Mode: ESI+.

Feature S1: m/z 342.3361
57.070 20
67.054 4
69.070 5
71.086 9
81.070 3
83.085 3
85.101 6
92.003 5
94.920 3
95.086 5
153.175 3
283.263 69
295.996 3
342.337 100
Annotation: Likely hexadecanoylcholine, CCCCCCCCCCCCCCCC(=O)OCC[N+](C)(C)C or a close isomer (C21H44NO2, [M]+). Likely class: Organonitrogen compounds. (p = 0.70). Eluted at 220 s. CE 53.
Candidates for C21H44NO2 [M]+, with the chance of each: hexadecanoylcholine, CCCCCCCCCCCCCCCC(=O)OCC[N+](C)(C)C 0.70; not listed 0.30
Peak assignments: 57.070 C4H9+; 67.054 C5H7+; 69.070 C5H9+; 71.086 C5H11+; 81.070 C6H9+; 83.085 C6H11+; 85.101 C6H13+; 95.086 C7H11+; 283.263 C18H35O2+ (loss of C3H9N); 342.337 C21H44NO2+ precursor

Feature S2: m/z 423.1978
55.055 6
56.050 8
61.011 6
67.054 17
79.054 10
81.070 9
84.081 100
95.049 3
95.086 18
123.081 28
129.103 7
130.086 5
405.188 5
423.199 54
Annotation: C18H35N2O5S2+; most likely C18H34N2O5S2 as [M+H]+. No structure assigned. This scan alone may not settle the call. (p = 0.75). Eluted at 207 s. CE 53.
Peak assignments: 55.055 C4H7+; 56.050 C3H6N+; 61.011 C2H5S+; 67.054 C5H7+; 79.054 C6H7+; 81.070 C6H9+; 84.081 C5H10N+; 95.086 C7H11+; 123.081 C8H11O+; 129.103 C6H13N2O+; 130.086 C6H12NO2+; 405.188 C18H33N2O4S2+ (loss of H2O); 423.199 C18H35N2O5S2+ precursor

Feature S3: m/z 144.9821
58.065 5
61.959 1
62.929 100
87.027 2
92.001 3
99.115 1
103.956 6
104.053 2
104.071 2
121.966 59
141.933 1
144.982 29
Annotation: Likely inorganic or metal-containing ion. (p = 0.80). Eluted at 211 s. CE 53.

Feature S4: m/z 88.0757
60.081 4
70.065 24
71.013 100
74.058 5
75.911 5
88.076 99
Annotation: C4H10NO+; most likely C4H9NO as [M+H]+. No structure assigned. The spectrum may be mixed. Eluted at 204 s. CE 53.

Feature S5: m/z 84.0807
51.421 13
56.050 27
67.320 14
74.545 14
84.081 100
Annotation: The ion is C5H10N+. This scan alone may not settle the call. The spectrum may be mixed. Eluted at 213 s. CE 53.

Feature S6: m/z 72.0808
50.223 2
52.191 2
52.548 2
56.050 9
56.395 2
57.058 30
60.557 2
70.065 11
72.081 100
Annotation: The ion is C4H10N+. (p = 1.00). Eluted at 221 s. CE 53.
Peak assignments: 56.050 C3H6N+ (loss of CH4); 72.081 C4H10N+ precursor

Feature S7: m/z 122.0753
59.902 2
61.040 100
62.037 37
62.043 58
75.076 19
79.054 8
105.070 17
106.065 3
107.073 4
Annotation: Unknown. The spectrum may be mixed. Eluted at 201 s. CE 53.

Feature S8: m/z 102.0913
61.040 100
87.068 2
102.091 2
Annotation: Ion formula probably C5H12NO+. Some main peaks are unassigned, so the spectrum may be mixed. The spectrum may be mixed. Eluted at 207 s. CE 53.

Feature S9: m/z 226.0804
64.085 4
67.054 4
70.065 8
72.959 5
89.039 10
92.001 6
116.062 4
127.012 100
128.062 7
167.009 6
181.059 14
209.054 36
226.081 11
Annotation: The ion is C12H15ClNO+. The selected precursor is its M+2 isotope peak. Eluted at 207 s. CE 53.

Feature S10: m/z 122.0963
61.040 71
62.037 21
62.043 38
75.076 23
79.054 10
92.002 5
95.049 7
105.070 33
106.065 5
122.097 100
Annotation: The ion is C8H12N+. Some main peaks are unassigned, so the spectrum may be mixed. The spectrum may be mixed. Eluted at 204 s. CE 53.

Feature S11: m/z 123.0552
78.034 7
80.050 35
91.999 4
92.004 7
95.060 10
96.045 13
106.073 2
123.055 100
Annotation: Likely Nicotinamide, NC(=O)c1cccnc1 or a close isomer (C6H6N2O, [M+H]+). Likely class: Pyridines and derivatives. (p = 0.76). Eluted at 207 s. CE 53.
Candidates for C6H6N2O [M+H]+, with the chance of each: Nicotinamide, NC(=O)c1cccnc1 0.45; not listed 0.55
Peak assignments: 78.034 C5H4N+ (loss of CH3NO); 80.050 C5H6N+ (loss of HNCO); 95.060 C5H7N2+ (loss of CO); 96.045 C5H6NO+ (loss of HCN); 123.055 C6H7N2O+ precursor

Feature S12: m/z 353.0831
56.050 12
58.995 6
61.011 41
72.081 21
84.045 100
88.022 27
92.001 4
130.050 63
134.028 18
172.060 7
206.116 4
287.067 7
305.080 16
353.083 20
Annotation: C12H21N2O6S2+; most likely C12H20N2O6S2 as [M+H]+. No structure assigned. (p = 0.90). Eluted at 214 s. CE 53.
Candidates for C12H20N2O6S2 [M+H]+, with the chance of each: CSCSCC(NC(=O)CCC(NC(C)=O)C(=O)O)C(=O)O (in silico) 0.17; not listed 0.83
Peak assignments: 56.050 C3H6N+; 58.995 C2H3S+; 61.011 C2H5S+; 72.081 C4H10N+; 84.045 C4H6NO+; 88.022 C3H6NS+; 130.050 C5H8NO3+; 134.028 C4H8NO2S+; 172.060 C7H10NO4+ (loss of C5H11NO2S2); 305.080 C11H17N2O6S+ (loss of CH4S); 353.083 C12H21N2O6S2+ precursor

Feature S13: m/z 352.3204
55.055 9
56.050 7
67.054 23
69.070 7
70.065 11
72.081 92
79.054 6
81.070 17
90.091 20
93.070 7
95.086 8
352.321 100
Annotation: Tentatively 2-(dimethylamino)ethyl (9Z,12Z)-octadeca-9,12-dienoate, CCCCCC=CCC=CCCCCCCCC(=O)OCCN(C)C or a related isomer (C22H41NO2, [M+H]+). (p = 0.56). Eluted at 226 s. CE 53.
Candidates for C22H41NO2 [M+H]+, with the chance of each: 2-(dimethylamino)ethyl (9Z,12Z)-octadeca-9,12-dienoate, CCCCCC=CCC=CCCCCCCCC(=O)OCCN(C)C 0.56; N-(1-hydroxybutan-2-yl)octadeca-9,12-dienamide, CCCCCC=CCC=CCCCCCCCC(=O)NC(CC)CO 0.05; not listed 0.39
Peak assignments: 55.055 C4H7+; 56.050 C3H6N+; 67.054 C5H7+; 69.070 C5H9+; 70.065 C4H8N+; 72.081 C4H10N+; 79.054 C6H7+; 81.070 C6H9+; 90.091 C4H12NO+; 93.070 C7H9+; 95.086 C7H11+; 352.321 C22H42NO2+ precursor

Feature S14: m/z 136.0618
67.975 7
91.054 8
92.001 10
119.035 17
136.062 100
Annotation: The ion is C5H6N5+. Eluted at 204 s. CE 53.

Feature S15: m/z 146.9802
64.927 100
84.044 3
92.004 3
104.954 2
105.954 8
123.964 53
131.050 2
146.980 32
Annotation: Likely inorganic or metal-containing ion. (p = 0.80). Eluted at 217 s. CE 53.

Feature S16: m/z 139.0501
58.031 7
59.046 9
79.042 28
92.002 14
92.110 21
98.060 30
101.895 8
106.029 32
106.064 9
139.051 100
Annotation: Ion formula probably C6H7N2O2+. This spectrum alone may not be enough to confirm it. Eluted at 211 s. CE 53.

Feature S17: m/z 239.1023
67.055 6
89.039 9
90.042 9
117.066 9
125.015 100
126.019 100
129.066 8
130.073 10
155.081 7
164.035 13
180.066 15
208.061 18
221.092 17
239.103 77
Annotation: The ion is C13H17ClNO+. The selected precursor is its M+1 isotope peak. Eluted at 200 s. CE 53.

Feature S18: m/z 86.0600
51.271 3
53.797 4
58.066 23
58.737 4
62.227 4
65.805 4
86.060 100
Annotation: C4H8NO+; most likely C4H7NO as [M+H]+. No structure assigned. This scan alone may not settle the call. (p = 0.74). Eluted at 204 s. CE 53.
Candidates for C4H7NO [M+H]+, with the chance of each: Methacrylamide, C=C(C)C(N)=O 0.06; 1,3-dimethylaziridin-2-one, CC1C(=O)N1C 0.03; 1-(aziridin-1-yl)ethanone, CC(=O)N1CC1 0.03; not listed 0.88
Peak assignments: 58.066 C3H8N+ (loss of CO); 86.060 C4H8NO+ precursor

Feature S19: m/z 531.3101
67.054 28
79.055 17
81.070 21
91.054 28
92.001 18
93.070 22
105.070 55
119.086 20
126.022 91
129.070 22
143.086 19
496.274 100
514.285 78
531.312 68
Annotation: Mass differences fit NH3 to 514.285, H2O + NH3 to 496.274. Eluted at 224 s. CE 53.

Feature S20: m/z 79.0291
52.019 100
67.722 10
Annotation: C4H3N2+; most likely C4H2N2 as [M+H]+. No structure assigned. This scan alone may not settle the call. (p = 0.78). Eluted at 223 s. CE 53.
Peak assignments: 52.019 C3H2N+ (loss of HCN)

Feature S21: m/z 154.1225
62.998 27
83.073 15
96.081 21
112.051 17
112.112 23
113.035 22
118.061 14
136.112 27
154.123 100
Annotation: C9H16NO+; most likely C9H15NO as [M+H]+. No structure assigned. (p = 0.70). Eluted at 223 s. CE 53.
Candidates for C9H15NO [M+H]+, with the chance of each: Pseudopelletierine, CN1C2CCCC1CC(=O)C2 0.46; 1,8-dimethyl-8-azabicyclo[3.2.1]octan-3-one, CN1C2CCC1(C)CC(=O)C2 0.08; 1-methyl-2,3,5,6,7,7a-hexahydroindol-6-ol, CN1CCC2=CCC(O)CC21 0.04; not listed 0.42
Peak assignments: 96.081 C6H10N+ (loss of C3H6O); 112.112 C7H14N+ (loss of C2H2O); 136.112 C9H14N+ (loss of H2O); 154.123 C9H16NO+ precursor

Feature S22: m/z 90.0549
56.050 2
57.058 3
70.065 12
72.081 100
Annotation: The ion is C3H8NO2+. Some main peaks are unassigned, so the spectrum may be mixed. The spectrum may be mixed. Eluted at 210 s. CE 53.

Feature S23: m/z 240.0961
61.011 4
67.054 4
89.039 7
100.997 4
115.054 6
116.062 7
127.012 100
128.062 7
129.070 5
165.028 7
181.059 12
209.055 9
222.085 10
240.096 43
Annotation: The ion is C13H17ClNO+. The selected precursor is its M+2 isotope peak. Eluted at 200 s. CE 53.

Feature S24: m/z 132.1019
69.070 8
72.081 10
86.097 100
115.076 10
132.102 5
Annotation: Tentatively Leucine, CC(C)CC(N)C(=O)O or a related isomer (C6H13NO2, [M+H]+). (p = 0.55). Eluted at 210 s. CE 53.
Candidates for C6H13NO2 [M+H]+, with the chance of each: Leucine, CC(C)CC(N)C(=O)O 0.28; Isoleucine, CCC(C)C(N)C(=O)O 0.09; not listed 0.63
Peak assignments: 69.070 C5H9+ (loss of CH5NO2); 72.081 C4H10N+ (loss of C2H4O2); 86.097 C5H12N+ (loss of CH2O2); 115.076 C6H11O2+ (loss of NH3); 132.102 C6H14NO2+ precursor

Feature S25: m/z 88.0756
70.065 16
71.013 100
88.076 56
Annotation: C4H10NO+; most likely C4H9NO as [M+H]+. No structure assigned. Some main peaks are unassigned, so the spectrum may be mixed. The spectrum may be mixed. Eluted at 227 s. CE 53.

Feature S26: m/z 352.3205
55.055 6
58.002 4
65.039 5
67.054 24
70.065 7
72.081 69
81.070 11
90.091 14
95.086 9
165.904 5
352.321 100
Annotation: Tentatively 2-(dimethylamino)ethyl (9Z,12Z)-octadeca-9,12-dienoate, CCCCCC=CCC=CCCCCCCCC(=O)OCCN(C)C or a related isomer (C22H41NO2, [M+H]+). (p = 0.55). Eluted at 204 s. CE 53.
Candidates for C22H41NO2 [M+H]+, with the chance of each: 2-(dimethylamino)ethyl (9Z,12Z)-octadeca-9,12-dienoate, CCCCCC=CCC=CCCCCCCCC(=O)OCCN(C)C 0.55; N-(1-hydroxybutan-2-yl)octadeca-9,12-dienamide, CCCCCC=CCC=CCCCCCCCC(=O)NC(CC)CO 0.05; not listed 0.40
Peak assignments: 55.055 C4H7+; 65.039 C5H5+; 67.054 C5H7+; 70.065 C4H8N+; 72.081 C4H10N+; 81.070 C6H9+; 90.091 C4H12NO+; 95.086 C7H11+; 352.321 C22H42NO2+ precursor

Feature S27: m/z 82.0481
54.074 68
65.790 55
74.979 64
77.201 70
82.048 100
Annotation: The ion is C4H5N2+. The selected precursor is its M+1 isotope peak. Eluted at 217 s. CE 53.

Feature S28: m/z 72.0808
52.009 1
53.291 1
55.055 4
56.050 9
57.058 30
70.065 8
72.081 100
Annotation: The ion is C4H10N+. May be an in-source fragment. (p = 1.00). Eluted at 198 s. CE 53.
Peak assignments: 55.055 C4H7+ (loss of NH3); 56.050 C3H6N+ (loss of CH4); 72.081 C4H10N+ precursor

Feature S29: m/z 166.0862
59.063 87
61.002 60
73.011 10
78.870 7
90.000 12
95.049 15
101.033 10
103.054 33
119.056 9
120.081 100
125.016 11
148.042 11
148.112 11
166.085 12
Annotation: C9H12NO2+; most likely C9H11NO2 as [M+H]+. No structure assigned. Some main peaks are unassigned, so the spectrum may be mixed. The spectrum may be mixed. Eluted at 198 s. CE 53.

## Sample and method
Mass spectrometer: Thermo Q Exactive Orbitrap
Run type: pooled QC
Run details: material: Duodenum; treatment group: Quality Control; sample source: Quality Control; chromatography: HILIC; Merck SeQuant ZIC-HILIC (150 x 2.1 mm, 5 µm)
Project: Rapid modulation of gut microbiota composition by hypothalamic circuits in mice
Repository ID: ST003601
